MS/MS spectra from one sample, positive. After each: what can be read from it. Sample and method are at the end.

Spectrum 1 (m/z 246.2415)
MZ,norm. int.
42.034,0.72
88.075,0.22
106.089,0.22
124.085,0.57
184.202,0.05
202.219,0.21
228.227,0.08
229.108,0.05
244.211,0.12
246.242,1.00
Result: C14H32NO2+; most likely C14H31NO2 as [M+H]+. No structure assigned.

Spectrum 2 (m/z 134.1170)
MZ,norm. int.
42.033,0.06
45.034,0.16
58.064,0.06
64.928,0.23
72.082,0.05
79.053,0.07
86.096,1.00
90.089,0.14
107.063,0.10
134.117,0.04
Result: C6H16NO2+; most likely C6H15NO2 as [M+H]+. No structure assigned. Confidence 0.90.
Peak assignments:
- 134.117 = C6H16NO2+ precursor
- 86.096 = C5H12N+
- 72.082 = C4H10N+
- 58.064 = C3H8N+
- 45.034 = C2H5O+
- 42.033 = C2H4N+

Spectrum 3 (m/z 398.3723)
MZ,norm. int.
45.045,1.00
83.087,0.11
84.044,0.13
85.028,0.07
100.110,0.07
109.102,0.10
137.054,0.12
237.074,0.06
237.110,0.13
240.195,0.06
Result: By mass alone: 109.102 C8H13+, 100.110 C6H14N+, 83.087 C6H11+. Tentative formulas, best first: C23H48N3O2+ (61% of fragment height).

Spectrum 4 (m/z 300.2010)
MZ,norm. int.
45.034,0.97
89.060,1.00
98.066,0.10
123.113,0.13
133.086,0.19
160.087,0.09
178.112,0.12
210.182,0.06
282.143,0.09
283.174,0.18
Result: [M+NH4]+ of C12H26O7, probably Hexaethylene glycol, OCCOCCOCCOCCOCCOCCO. Confidence 0.88.
Candidates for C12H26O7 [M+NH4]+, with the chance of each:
- Hexaethylene glycol, OCCOCCOCCOCCOCCOCCO, p=0.88
- other, p=0.12
Peak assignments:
- 283.174 = C12H27O7+
- 133.086 = C6H13O3+ (*CCOCCOCCO)
- 89.060 = C4H9O2+ (*CCOCCO)
- 45.034 = C2H5O+

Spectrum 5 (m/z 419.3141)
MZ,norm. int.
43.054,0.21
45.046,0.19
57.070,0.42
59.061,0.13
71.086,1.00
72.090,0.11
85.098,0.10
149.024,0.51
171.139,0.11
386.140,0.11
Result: [M+H]+ of C26H42O4; a weak lead is Diisononyl phthalate, CC(C)CCCCCCOC(=O)c1ccccc1C(=O)OCCCCCCC(C)C or something close to it. Likely class: Benzene and substituted derivatives. Confidence 0.67.
Candidates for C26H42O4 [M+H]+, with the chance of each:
- Diisononyl phthalate, CC(C)CCCCCCOC(=O)c1ccccc1C(=O)OCCCCCCC(C)C, p=0.67
- Bis(3,5,5-trimethylhexyl) phthalate, CC(CCOC(=O)c1ccccc1C(=O)OCCC(C)CC(C)(C)C)CC(C)(C)C, p=0.08
- other, p=0.25
Peak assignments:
- 171.139 = C10H19O2+
- 149.024 = C8H5O3+
- 71.086 = C5H11+
- 57.070 = C4H9+
- 43.054 = C3H7+

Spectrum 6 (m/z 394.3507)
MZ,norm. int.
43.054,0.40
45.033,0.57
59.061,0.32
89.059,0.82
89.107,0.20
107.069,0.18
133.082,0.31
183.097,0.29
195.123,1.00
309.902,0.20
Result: By mass alone: 107.069 C4H11O3+, 89.107 C4H13N2+, 89.059 C4H9O2+, 59.061 C2H7N2+, 45.033 C2H5O+, 43.054 C3H7+.

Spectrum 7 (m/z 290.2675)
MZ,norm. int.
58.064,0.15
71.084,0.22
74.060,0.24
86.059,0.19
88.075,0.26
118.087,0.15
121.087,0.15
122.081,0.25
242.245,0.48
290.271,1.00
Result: C16H36NO3+; most likely C16H35NO3 as [M+H]+. No structure assigned. Confidence 0.87.
Candidates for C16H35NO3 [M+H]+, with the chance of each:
- N,N-bis(2-hydroxyethyl)dodecan-1-amine oxide, CCCCCCCCCCCC[N+]([O-])(CCO)CCO, p=0.49
- other, p=0.51
Peak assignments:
- 290.271 = C16H36NO3+ precursor
- 122.081 = C4H12NO3+
- 121.087 = C5H13O3+
- 118.087 = C5H12NO2+
- 88.075 = C4H10NO+
- 86.059 = C4H8NO+
- 74.060 = C3H8NO+
- 71.084 = C5H11+
- 58.064 = C3H8N+

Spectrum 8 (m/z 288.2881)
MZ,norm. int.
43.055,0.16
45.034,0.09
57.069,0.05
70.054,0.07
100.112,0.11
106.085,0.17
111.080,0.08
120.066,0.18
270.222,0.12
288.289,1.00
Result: Ion formula probably C17H38NO2+. Confidence 0.59.
Candidates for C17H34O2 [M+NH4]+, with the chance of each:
- Methyl hexadecanoate, CCCCCCCCCCCCCCCC(=O)OC, p=0.30
- FA 17:0, CCCCCCCCCCCCCCCCC(=O)O, p=0.06
- other, p=0.64
Peak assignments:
- 288.289 = C17H38NO2+ precursor
- 111.080 = C7H11O+
- 106.085 = C4H12NO2+
- 100.112 = C6H14N+
- 57.069 = C4H9+
- 45.034 = C2H5O+
- 43.055 = C3H7+

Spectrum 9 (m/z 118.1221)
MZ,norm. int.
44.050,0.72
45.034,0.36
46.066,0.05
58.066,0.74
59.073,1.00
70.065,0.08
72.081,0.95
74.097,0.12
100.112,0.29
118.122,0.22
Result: [M+H]+ of C6H15NO, probably N,N-Diethylethanolamine, CCN(CC)CCO. Confidence 0.80.
Candidates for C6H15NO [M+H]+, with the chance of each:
- N,N-Diethylethanolamine, CCN(CC)CCO, p=0.80
- other, p=0.20
Peak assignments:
- 118.122 = C6H16NO+ precursor
- 100.112 = C6H14N+
- 74.097 = C4H12N+
- 72.081 = C4H10N+
- 70.065 = C4H8N+
- 58.066 = C3H8N+
- 46.066 = C2H8N+
- 45.034 = C2H5O+
- 44.050 = C2H6N+

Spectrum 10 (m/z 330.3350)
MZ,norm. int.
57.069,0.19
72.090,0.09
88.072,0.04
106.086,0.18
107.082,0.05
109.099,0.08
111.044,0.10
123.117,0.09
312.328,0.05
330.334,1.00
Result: Ion formula probably C20H44NO2+. Confidence 0.82.
Candidates, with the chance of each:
- 2-[hexadecyl(2-hydroxyethyl)amino]ethanol, CCCCCCCCCCCCCCCCN(CCO)CCO as [M+H]+, p=0.13
- eicosanoate, CCCCCCCCCCCCCCCCCCCC(=O)O as [M+NH4]+, p=0.09
- other, p=0.78
Peak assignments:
- 330.334 = C20H44NO2+ precursor
- 312.328 = C20H42NO+
- 123.117 = C9H15+
- 106.086 = C4H12NO2+
- 57.069 = C4H9+

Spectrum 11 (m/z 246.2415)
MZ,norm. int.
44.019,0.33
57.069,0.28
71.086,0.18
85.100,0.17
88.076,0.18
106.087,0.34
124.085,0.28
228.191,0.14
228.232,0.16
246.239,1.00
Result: Precursor loses H2O to 228.232. By mass alone: 106.087 C4H12NO2+, 88.076 C4H10NO+, 85.100 C6H13+, 71.086 C5H11+, 57.069 C4H9+.

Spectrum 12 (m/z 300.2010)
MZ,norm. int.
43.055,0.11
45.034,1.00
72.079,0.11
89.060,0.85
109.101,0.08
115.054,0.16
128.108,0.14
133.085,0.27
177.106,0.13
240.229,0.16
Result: [M+NH4]+ of C12H26O7, probably Hexaethylene glycol, OCCOCCOCCOCCOCCOCCO. Confidence 0.87.
Candidates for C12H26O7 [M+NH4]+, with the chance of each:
- Hexaethylene glycol, OCCOCCOCCOCCOCCOCCO, p=0.87
- other, p=0.13
Peak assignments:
- 133.085 = C6H13O3+ (*CCOCCOCCO)
- 115.054 = C9H7+
- 109.101 = C8H13+
- 89.060 = C4H9O2+ (*CCOCCO)
- 45.034 = C2H5O+
- 43.055 = C3H7+

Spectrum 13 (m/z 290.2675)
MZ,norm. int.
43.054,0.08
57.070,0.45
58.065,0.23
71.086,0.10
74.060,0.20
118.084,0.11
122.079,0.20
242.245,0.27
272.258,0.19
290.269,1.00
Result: Ion formula probably C16H36NO3+. Confidence 0.61.
Peak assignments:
- 290.269 = C16H36NO3+ precursor
- 272.258 = C16H34NO2+
- 74.060 = C3H8NO+
- 71.086 = C5H11+
- 58.065 = C3H8N+
- 57.070 = C4H9+
- 43.054 = C3H7+

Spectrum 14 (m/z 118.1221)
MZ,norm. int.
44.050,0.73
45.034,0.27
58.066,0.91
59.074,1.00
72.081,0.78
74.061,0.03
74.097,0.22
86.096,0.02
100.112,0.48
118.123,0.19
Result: [M+H]+ of C6H15NO, probably N,N-Diethylethanolamine, CCN(CC)CCO. Confidence 0.80.
Candidates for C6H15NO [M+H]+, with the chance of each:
- N,N-Diethylethanolamine, CCN(CC)CCO, p=0.80
- other, p=0.20
Peak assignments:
- 118.123 = C6H16NO+ precursor
- 100.112 = C6H14N+
- 74.097 = C4H12N+
- 72.081 = C4H10N+
- 58.066 = C3H8N+
- 45.034 = C2H5O+
- 44.050 = C2H6N+

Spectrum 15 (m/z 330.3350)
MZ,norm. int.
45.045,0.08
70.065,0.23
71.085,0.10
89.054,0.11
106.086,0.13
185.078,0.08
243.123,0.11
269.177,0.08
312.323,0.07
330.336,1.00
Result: Composition C20H44NO2+; not identified further.

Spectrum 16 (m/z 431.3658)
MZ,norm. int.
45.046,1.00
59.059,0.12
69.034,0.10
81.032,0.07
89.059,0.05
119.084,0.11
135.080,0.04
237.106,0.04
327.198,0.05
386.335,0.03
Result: By mass alone: 89.059 C4H9O2+, 59.059 C2H7N2+. Tentative formulas, best first: C27H47N2O2+ (71% of fragment height).

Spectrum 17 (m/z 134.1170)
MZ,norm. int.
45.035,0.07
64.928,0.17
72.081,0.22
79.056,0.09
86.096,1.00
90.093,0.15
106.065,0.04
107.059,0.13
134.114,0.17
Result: C6H16NO2+; most likely C6H15NO2 as [M+H]+. No structure assigned. Confidence 0.89.
Peak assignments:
- 90.093 = C4H12NO+
- 86.096 = C5H12N+
- 72.081 = C4H10N+
- 45.035 = C2H5O+

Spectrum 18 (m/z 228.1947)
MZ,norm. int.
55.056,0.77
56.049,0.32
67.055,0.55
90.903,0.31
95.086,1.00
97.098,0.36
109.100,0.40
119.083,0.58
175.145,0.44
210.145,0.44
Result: C13H26NO2+; most likely C13H25NO2 as [M+H]+. No structure assigned. Confidence 0.88.
Peak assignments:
- 109.100 = C8H13+
- 95.086 = C7H11+
- 67.055 = C5H7+
- 56.049 = C3H6N+
- 55.056 = C4H7+

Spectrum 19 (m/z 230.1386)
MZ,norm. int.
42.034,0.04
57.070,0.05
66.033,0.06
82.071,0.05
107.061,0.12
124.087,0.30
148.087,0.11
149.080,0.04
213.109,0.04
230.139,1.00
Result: Ion formula probably C12H16N5+. Confidence 0.87.
Peak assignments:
- 230.139 = C12H16N5+ precursor
- 148.087 = C8H10N3+
- 124.087 = C6H10N3+
- 107.061 = C6H7N2+
- 66.033 = C4H4N+
- 57.070 = C4H9+
- 42.034 = C2H4N+

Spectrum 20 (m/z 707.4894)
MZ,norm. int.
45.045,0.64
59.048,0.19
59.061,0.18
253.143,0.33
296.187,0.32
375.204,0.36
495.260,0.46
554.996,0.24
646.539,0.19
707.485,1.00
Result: By mass alone: 59.061 C2H7N2+, 59.048 C3H7O+.

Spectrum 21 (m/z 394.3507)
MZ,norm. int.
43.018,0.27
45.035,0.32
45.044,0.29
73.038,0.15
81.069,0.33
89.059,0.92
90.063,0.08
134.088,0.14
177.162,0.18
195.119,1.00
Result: Ion formula probably C21H48NO5+. This spectrum alone may not be enough to confirm it. Confidence 0.54.
Peak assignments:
- 177.162 = C13H21+
- 81.069 = C6H9+
- 45.035 = C2H5O+
- 43.018 = C2H3O+

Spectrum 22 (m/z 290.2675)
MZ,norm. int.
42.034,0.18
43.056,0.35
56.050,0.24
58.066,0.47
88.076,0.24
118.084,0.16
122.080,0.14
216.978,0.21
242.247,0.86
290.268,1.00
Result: Ion formula probably C16H36NO3+. Confidence 0.68.
Candidates, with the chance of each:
- 16-hydroxypalmitic acid, O=C(O)CCCCCCCCCCCCCCCO as [M+NH4]+, p=0.10
- N,N-bis(2-hydroxyethyl)dodecan-1-amine oxide, CCCCCCCCCCCC[N+]([O-])(CCO)CCO as [M+H]+, p=0.04
- other, p=0.86
Peak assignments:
- 290.268 = C16H36NO3+ precursor
- 242.247 = C15H32NO+
- 122.080 = C4H12NO3+
- 88.076 = C4H10NO+
- 58.066 = C3H8N+
- 56.050 = C3H6N+
- 43.056 = C3H7+
- 42.034 = C2H4N+

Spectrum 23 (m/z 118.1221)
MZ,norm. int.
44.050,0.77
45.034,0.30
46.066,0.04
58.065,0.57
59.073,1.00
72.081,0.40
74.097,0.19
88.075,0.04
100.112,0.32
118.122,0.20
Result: [M+H]+ of C6H15NO, probably N,N-Diethylethanolamine, CCN(CC)CCO. Confidence 0.80.
Candidates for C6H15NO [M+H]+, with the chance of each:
- N,N-Diethylethanolamine, CCN(CC)CCO, p=0.80
- other, p=0.20
Peak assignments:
- 118.122 = C6H16NO+ precursor
- 100.112 = C6H14N+
- 88.075 = C4H10NO+
- 74.097 = C4H12N+
- 72.081 = C4H10N+
- 58.065 = C3H8N+
- 45.034 = C2H5O+
- 44.050 = C2H6N+

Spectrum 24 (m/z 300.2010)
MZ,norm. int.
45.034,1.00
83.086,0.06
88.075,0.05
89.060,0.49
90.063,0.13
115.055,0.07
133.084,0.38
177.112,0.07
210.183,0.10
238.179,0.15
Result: [M+NH4]+ of C12H26O7, probably Hexaethylene glycol, OCCOCCOCCOCCOCCOCCO. Confidence 0.87.
Candidates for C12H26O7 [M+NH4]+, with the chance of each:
- Hexaethylene glycol, OCCOCCOCCOCCOCCOCCO, p=0.87
- other, p=0.13
Peak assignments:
- 133.084 = C6H13O3+ (*CCOCCOCCO)
- 115.055 = C9H7+
- 89.060 = C4H9O2+ (*CCOCCO)
- 83.086 = C6H11+
- 45.034 = C2H5O+

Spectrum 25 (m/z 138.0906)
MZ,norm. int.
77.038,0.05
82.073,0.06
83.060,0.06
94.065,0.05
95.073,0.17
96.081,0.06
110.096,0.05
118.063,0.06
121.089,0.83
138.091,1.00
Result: C8H12NO+; most likely C8H11NO as [M+H]+. No structure assigned. Confidence 0.72.
Candidates, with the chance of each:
- 2,4,6-Trimethylpyridine 1-oxide, Cc1cc(C)[n+]([O-])c(C)c1 as [M+H]+, p=0.25
- 1-hydroxy-2,4,5-trimethylpyridin-1-ium, Cc1cc(C)[n+](O)cc1C as [M]+, p=0.13
- 1-hydroxy-2,3,6-trimethylpyridin-1-ium, Cc1ccc(C)[n+](O)c1C as [M]+, p=0.09
- 1-hydroxy-2,3,4-trimethylpyridin-1-ium, Cc1cc[n+](O)c(C)c1C as [M]+, p=0.07
- 2,3,5-trimethyl-1-oxidopyridin-1-ium, Cc1cc(C)c(C)[n+]([O-])c1 as [M+H]+, p=0.04
- other, p=0.42
Peak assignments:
- 138.091 = C8H12NO+ precursor
- 110.096 = C7H12N+
- 96.081 = C6H10N+
- 94.065 = C6H8N+
- 77.038 = C6H5+

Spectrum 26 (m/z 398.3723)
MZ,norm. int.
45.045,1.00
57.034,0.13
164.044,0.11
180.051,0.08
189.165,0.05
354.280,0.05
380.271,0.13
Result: By mass alone: 57.034 C3H5O+. Tentative formulas, best first: C23H48N3O2+ (58% of fragment height).

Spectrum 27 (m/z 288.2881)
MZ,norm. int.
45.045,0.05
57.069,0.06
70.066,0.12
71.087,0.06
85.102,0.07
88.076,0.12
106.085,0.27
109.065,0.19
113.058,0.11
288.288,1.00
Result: Composition C17H38NO2+; not identified further. Confidence 0.94.
Candidates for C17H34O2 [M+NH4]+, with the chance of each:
- Methyl hexadecanoate, CCCCCCCCCCCCCCCC(=O)OC, p=0.20
- FA 17:0, CCCCCCCCCCCCCCCCC(=O)O, p=0.05
- other, p=0.75
Peak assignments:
- 288.288 = C17H38NO2+ precursor
- 106.085 = C4H12NO2+
- 88.076 = C4H10NO+
- 85.102 = C6H13+
- 71.087 = C5H11+
- 70.066 = C4H8N+
- 57.069 = C4H9+

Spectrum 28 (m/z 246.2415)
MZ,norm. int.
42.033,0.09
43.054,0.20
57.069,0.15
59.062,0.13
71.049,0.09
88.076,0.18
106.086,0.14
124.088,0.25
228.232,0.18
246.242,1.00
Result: Composition C14H32NO2+; not identified further. Confidence 0.97.
Peak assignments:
- 246.242 = C14H32NO2+ precursor
- 228.232 = C14H30NO+
- 71.049 = C4H7O+
- 57.069 = C4H9+
- 43.054 = C3H7+

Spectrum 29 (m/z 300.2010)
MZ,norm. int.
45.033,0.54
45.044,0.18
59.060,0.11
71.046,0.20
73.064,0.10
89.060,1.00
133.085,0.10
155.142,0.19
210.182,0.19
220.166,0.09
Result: [M+NH4]+ of C12H26O7, probably Hexaethylene glycol, OCCOCCOCCOCCOCCOCCO. Likely class: Organooxygen compounds. Confidence 0.87.
Candidates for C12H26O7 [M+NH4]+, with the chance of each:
- Hexaethylene glycol, OCCOCCOCCOCCOCCOCCO, p=0.87
- other, p=0.13
Peak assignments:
- 155.142 = C10H19O+
- 133.085 = C6H13O3+ (*CCOCCOCCO)
- 89.060 = C4H9O2+ (*CCOCCO)
- 73.064 = C4H9O+
- 45.033 = C2H5O+

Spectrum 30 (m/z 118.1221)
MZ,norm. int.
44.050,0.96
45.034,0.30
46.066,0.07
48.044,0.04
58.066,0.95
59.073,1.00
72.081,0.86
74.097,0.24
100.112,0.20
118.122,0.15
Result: [M+H]+ of C6H15NO, probably N,N-Diethylethanolamine, CCN(CC)CCO. Confidence 0.80.
Candidates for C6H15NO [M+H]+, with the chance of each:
- N,N-Diethylethanolamine, CCN(CC)CCO, p=0.80
- other, p=0.20
Peak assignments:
- 118.122 = C6H16NO+ precursor
- 100.112 = C6H14N+
- 74.097 = C4H12N+
- 72.081 = C4H10N+
- 58.066 = C3H8N+
- 48.044 = CH6NO+
- 46.066 = C2H8N+
- 45.034 = C2H5O+
- 44.050 = C2H6N+

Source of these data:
Organism: Homo sapiens
Acquired on: 6545 Q-TOF LC/MS
Data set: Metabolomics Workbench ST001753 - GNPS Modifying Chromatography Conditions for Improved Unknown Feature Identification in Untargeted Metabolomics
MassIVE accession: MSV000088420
